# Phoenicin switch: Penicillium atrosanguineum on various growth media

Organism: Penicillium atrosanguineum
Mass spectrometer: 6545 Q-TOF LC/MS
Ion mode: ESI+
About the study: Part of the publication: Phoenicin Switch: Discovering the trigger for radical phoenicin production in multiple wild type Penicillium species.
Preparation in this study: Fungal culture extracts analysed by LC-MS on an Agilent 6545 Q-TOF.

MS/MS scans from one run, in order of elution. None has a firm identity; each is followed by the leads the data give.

{"spectrum_id": 1, "precursor": 260.1121, "rt_seconds": 100, "z": "1+", "peak_list": [[41.0377, 1.00, "C3H5+"], [67.0538, 0.73, "C5H7+ loss of C6H11NO6"], [69.0332, 0.44, "C4H5O+ loss of C7H13NO5"], [43.0178, 0.33, "C2H3O+"], [57.0690, 0.21, "C4H9+"], [86.0967, 0.19, "C5H12N+ loss of C6H6O6"], [112.0404, 0.16], [65.0383, 0.15, "C5H5+ loss of C6H13NO6"], [84.0439, 0.15, "C4H6NO+ loss of C7H12O5"], [43.0542, 0.14, "C3H7+"]]}
Result: Tentative composition C11H18NO6+.

{"spectrum_id": 2, "precursor": 260.1599, "rt_seconds": 103, "peak_list": [[130.0493, 1.00, "C5H8NO3+ loss of C6H14N2O"], [132.1020, 0.85, "C6H14NO2+ loss of C5H8N2O2"], [113.0597, 0.66, "C6H9O2+ loss of C5H13N3O2"], [101.0704, 0.58, "C4H9N2O+ loss of C7H13NO3"], [86.0966, 0.50, "C5H12N+ loss of C6H10N2O4"], [129.0653, 0.38, "C5H9N2O2+ loss of C6H13NO2"], [148.0605, 0.29, "C5H10NO4+ loss of C6H12N2"], [112.0386, 0.16, "C5H6NO2+ loss of C6H16N2O2"], [242.1007, 0.15], [44.0488, 0.10, "C2H6N+"]]}
Result: C11H22N3O4+; most likely C11H21N3O4 as [M+H]+. No structure assigned. This scan alone may not settle the call.

{"spectrum_id": 3, "precursor": 260.1599, "rt_seconds": 103, "peak_list": [[101.0706, 1.00, "C4H9N2O+ loss of C7H13NO3"], [86.0964, 0.85, "C5H12N+ loss of C6H10N2O4"], [44.0491, 0.76, "C2H6N+"], [113.0600, 0.71, "C6H9O2+ loss of C5H13N3O2"], [132.1020, 0.34, "C6H14NO2+ loss of C5H8N2O2"], [112.0387, 0.31, "C5H6NO2+ loss of C6H16N2O2"], [130.0499, 0.24, "C5H8NO3+ loss of C6H14N2O"], [67.0533, 0.22, "C5H7+ loss of C6H15N3O4"], [128.0704, 0.21, "C6H10NO2+ loss of C5H12N2O2"], [95.0490, 0.21, "C6H7O+ loss of C5H15N3O3"]]}
Result: C11H22N3O4+; most likely C11H21N3O4 as [M+H]+. No structure assigned. Likely class: Carboxylic acids and derivatives.

{"spectrum_id": 4, "precursor": 210.1120, "rt_seconds": 103, "z": "1+", "peak_list": [[55.0540, 1.00, "C4H7+ loss of C7H9NO3"], [110.0598, 0.88, "C6H8NO+ loss of C5H8O2"], [59.0489, 0.29, "C3H7O+ loss of C8H9NO2"], [92.0492, 0.17, "C6H6N+ loss of C5H10O3"], [67.0421, 0.15], [41.0378, 0.14, "C3H5+ loss of C8H11NO3"], [43.0181, 0.10, "C2H3O+ loss of C9H13NO2"], [82.0647, 0.09, "C5H8N+ loss of C6H8O3"], [65.0385, 0.08, "C5H5+ loss of C6H11NO3"], [94.0288, 0.06, "C5H4NO+ loss of C6H12O2"]]}
Result: C11H16NO3+; most likely C11H15NO3 as [M+H]+. No structure assigned.
Ranked candidates for C11H15NO3 [M+H]+: 5-[(2-methyl-3-pyridinyl)oxy]pentanoic acid, Cc1ncccc1OCCCCC(=O)O: 0.28 | not listed: 0.72

{"spectrum_id": 5, "precursor": 260.1121, "rt_seconds": 103, "z": "1+", "peak_list": [[86.0966, 1.00, "C5H12N+ loss of C6H6O6"], [101.0706, 0.91], [113.0600, 0.68, "C6H9O2+ loss of C5H9NO4"], [44.0489, 0.62, "C2H6N+"], [132.1020, 0.50, "C6H14NO2+ loss of C5H4O4"], [112.0392, 0.46, "C5H6NO2+ loss of C6H12O4"], [130.0504, 0.25, "C5H8NO3+ loss of C6H10O3"], [95.0489, 0.24, "C6H7O+ loss of C5H11NO5"], [128.0699, 0.18, "C6H10NO2+ loss of C5H8O4"], [71.0488, 0.15, "C4H7O+ loss of C7H11NO5"]]}
Result: Tentative composition C11H18NO6+.
Ranked candidates for C11H17NO6 [M+H]+: CC(=CC(=O)NC(CCC(=O)O)C(=O)O)CCO (in silico): 0.06 | CC(=O)CCCC(=O)NC(CCC(=O)O)C(=O)O (in silico): 0.04 | not listed: 0.90

{"spectrum_id": 6, "precursor": 260.1121, "rt_seconds": 104, "z": "1+", "peak_list": [[44.0491, 1.00, "C2H6N+"], [86.0967, 0.38, "C5H12N+ loss of C6H6O6"], [67.0539, 0.26, "C5H7+ loss of C6H11NO6"], [41.0379, 0.22, "C3H5+"], [69.0328, 0.14, "C4H5O+ loss of C7H13NO5"], [56.0495, 0.12, "C3H6N+"], [84.0439, 0.10, "C4H6NO+ loss of C7H12O5"], [65.0379, 0.09, "C5H5+ loss of C6H13NO6"], [43.0170, 0.09, "C2H3O+"], [71.0497, 0.08, "C4H7O+ loss of C7H11NO5"]]}
Result: Tentative composition C11H18NO6+. Likely class: Carboxylic acids and derivatives.

{"spectrum_id": 7, "precursor": 210.1120, "rt_seconds": 105, "z": "1+", "peak_list": [[55.0541, 1.00, "C4H7+ loss of C7H9NO3"], [110.0602, 0.45, "C6H8NO+ loss of C5H8O2"], [59.0492, 0.21, "C3H7O+ loss of C8H9NO2"], [82.0655, 0.12, "C5H8N+ loss of C6H8O3"], [67.0414, 0.09], [80.0495, 0.06, "C5H6N+ loss of C6H10O3"], [92.0491, 0.06, "C6H6N+ loss of C5H10O3"], [41.0380, 0.05, "C3H5+ loss of C8H11NO3"], [65.0389, 0.04, "C5H5+ loss of C6H11NO3"], [43.0178, 0.03]]}
Result: C11H16NO3+; most likely C11H15NO3 as [M+H]+. No structure assigned. Likely class: Pyridines and derivatives.
Ranked candidates for C11H15NO3 [M+H]+: 5-[(2-methyl-3-pyridinyl)oxy]pentanoic acid, Cc1ncccc1OCCCCC(=O)O: 0.28 | not listed: 0.72

{"spectrum_id": 8, "precursor": 210.1120, "rt_seconds": 106, "z": "1+", "peak_list": [[110.0598, 1.00, "C6H8NO+ loss of C5H8O2"], [55.0541, 0.95, "C4H7+ loss of C7H9NO3"], [59.0491, 0.50, "C3H7O+ loss of C8H9NO2"], [92.0490, 0.15, "C6H6N+ loss of C5H10O3"], [67.0418, 0.14], [43.0171, 0.14, "C2H3O+ loss of C9H13NO2"], [82.0642, 0.12, "C5H8N+ loss of C6H8O3"], [41.0376, 0.10, "C3H5+ loss of C8H11NO3"], [65.0380, 0.08, "C5H5+ loss of C6H11NO3"], [53.0380, 0.06, "C4H5+ loss of C7H11NO3"]]}
Result: C11H16NO3+; most likely C11H15NO3 as [M+H]+. No structure assigned. Likely class: Pyridines and derivatives.
Ranked candidates for C11H15NO3 [M+H]+: 5-[(2-methyl-3-pyridinyl)oxy]pentanoic acid, Cc1ncccc1OCCCCC(=O)O: 0.28 | not listed: 0.72

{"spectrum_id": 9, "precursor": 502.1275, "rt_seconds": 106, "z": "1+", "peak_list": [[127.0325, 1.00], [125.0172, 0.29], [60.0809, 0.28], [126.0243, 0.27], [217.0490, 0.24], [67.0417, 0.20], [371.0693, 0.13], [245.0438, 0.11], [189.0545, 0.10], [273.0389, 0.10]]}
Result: By mass alone: 60.0809 C3H10N+. Tentative formulas, best first: C23H24N3O8S+, score 0.17. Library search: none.

{"spectrum_id": 10, "precursor": 302.2069, "rt_seconds": 107, "z": "1+", "peak_list": [[86.0965, 1.00, "C5H12N+"], [72.0806, 0.53, "C4H10N+"], [185.1649, 0.24, "C10H21N2O+ loss of C4H7NO3"], [189.1232, 0.04], [199.1827, 0.03], [69.0690, 0.03], [159.1116, 0.02], [116.0710, 0.01], [128.1080, 0.01], [147.1121, 0.01]]}
Result: [M+H]+ of C14H27N3O4; a weak lead is Ile-Val-Ala, CCC(C)C(N)C(=O)NC(C(=O)NC(C)C(=O)O)C(C)C or something close to it.
Ranked candidates for C14H27N3O4 [M+H]+: Ile-Val-Ala, CCC(C)C(N)C(=O)NC(C(=O)NC(C)C(=O)O)C(C)C: 0.24 | Val-Ile-Ala, CCC(C)C(NC(=O)C(N)C(C)C)C(=O)NC(C)C(=O)O: 0.04 | Leu-Val-Ala, CC(C)CC(N)C(=O)NC(C(=O)NC(C)C(=O)O)C(C)C: 0.03 | not listed: 0.69

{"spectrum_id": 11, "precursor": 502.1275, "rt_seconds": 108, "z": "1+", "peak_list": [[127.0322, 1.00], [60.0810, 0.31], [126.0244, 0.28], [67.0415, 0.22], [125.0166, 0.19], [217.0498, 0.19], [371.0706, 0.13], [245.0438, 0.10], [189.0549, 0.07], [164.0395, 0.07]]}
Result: By mass alone: 60.0810 C3H10N+. Tentative formulas, best first: C23H24N3O8S+, score 0.15. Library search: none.

{"spectrum_id": 12, "precursor": 231.1701, "rt_seconds": 108, "z": "1+", "peak_list": [[55.0537, 1.00, "C4H7+ loss of C7H16N2O3"], [72.0806, 0.96, "C4H10N+ loss of C7H13NO3"], [44.0490, 0.18, "C2H6N+ loss of C9H17NO3"], [86.0966, 0.12, "C5H12N+ loss of C6H11NO3"], [43.0539, 0.11, "C3H7+ loss of C8H16N2O3"], [57.0569, 0.10], [56.0496, 0.07, "C3H6N+ loss of C8H17NO3"], [69.0694, 0.04, "C5H9+ loss of C6H14N2O3"], [41.0375, 0.04], [42.0332, 0.04]]}
Result: [M+H]+ of C11H22N2O3; a weak lead is Valylleucine, CC(C)CC(NC(=O)C(N)C(C)C)C(=O)O or something close to it.
Ranked candidates for C11H22N2O3 [M+H]+: Valylleucine, CC(C)CC(NC(=O)C(N)C(C)C)C(=O)O: 0.59 | ValylIsoleucine, CCC(C)C(NC(=O)C(N)C(C)C)C(=O)O: 0.04 | not listed: 0.37

{"spectrum_id": 13, "precursor": 231.1701, "rt_seconds": 109, "z": "1+", "peak_list": [[55.0541, 1.00, "C4H7+ loss of C7H16N2O3"], [72.0804, 0.74, "C4H10N+ loss of C7H13NO3"], [86.0966, 0.12, "C5H12N+ loss of C6H11NO3"], [44.0489, 0.10, "C2H6N+ loss of C9H17NO3"], [57.0570, 0.08], [43.0545, 0.06, "C3H7+ loss of C8H16N2O3"], [41.0380, 0.06, "C3H5+ loss of C8H18N2O3"], [69.0689, 0.04, "C5H9+ loss of C6H14N2O3"], [56.0492, 0.04, "C3H6N+ loss of C8H17NO3"], [42.0333, 0.03]]}
Result: [M+H]+ of C11H22N2O3; a weak lead is Valylleucine, CC(C)CC(NC(=O)C(N)C(C)C)C(=O)O or something close to it. Likely class: Carboxylic acids and derivatives.
Ranked candidates for C11H22N2O3 [M+H]+: Valylleucine, CC(C)CC(NC(=O)C(N)C(C)C)C(=O)O: 0.59 | ValylIsoleucine, CCC(C)C(NC(=O)C(N)C(C)C)C(=O)O: 0.04 | not listed: 0.37

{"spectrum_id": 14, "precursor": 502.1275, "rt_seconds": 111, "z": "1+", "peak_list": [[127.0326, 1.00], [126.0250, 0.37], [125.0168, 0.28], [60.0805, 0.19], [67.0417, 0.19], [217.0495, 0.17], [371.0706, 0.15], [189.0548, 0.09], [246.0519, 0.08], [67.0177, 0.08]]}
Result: By mass alone: 67.0177 C4H3O+, 60.0805 C3H10N+. Tentative formulas, best first: C23H24N3O8S+, score 0.15. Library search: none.

{"spectrum_id": 15, "precursor": 253.1179, "rt_seconds": 115, "z": "1+", "peak_list": [[60.0438, 1.00, "C2H6NO+ loss of C10H11NO3"], [120.0811, 0.92, "C8H10N+ loss of C4H7NO4"], [103.0534, 0.25, "C8H7+ loss of C4H10N2O4"], [42.0331, 0.23, "C2H4N+"], [70.0658, 0.11, "C4H8N+ loss of C8H9NO4"], [93.0696, 0.10, "C7H9+ loss of C5H8N2O4"], [91.0538, 0.09, "C7H7+ loss of C5H10N2O4"], [126.0247, 0.06], [68.0498, 0.06, "C4H6N+ loss of C8H11NO4"], [55.0529, 0.05]]}
Result: [M+H]+ of C12H16N2O4; probably Ser-phe, NC(CO)C(=O)NC(Cc1ccccc1)C(=O)O or a near isomer. Likely class: Carboxylic acids and derivatives.
Ranked candidates for C12H16N2O4 [M+H]+: Ser-phe, NC(CO)C(=O)NC(Cc1ccccc1)C(=O)O: 0.73 | not listed: 0.27
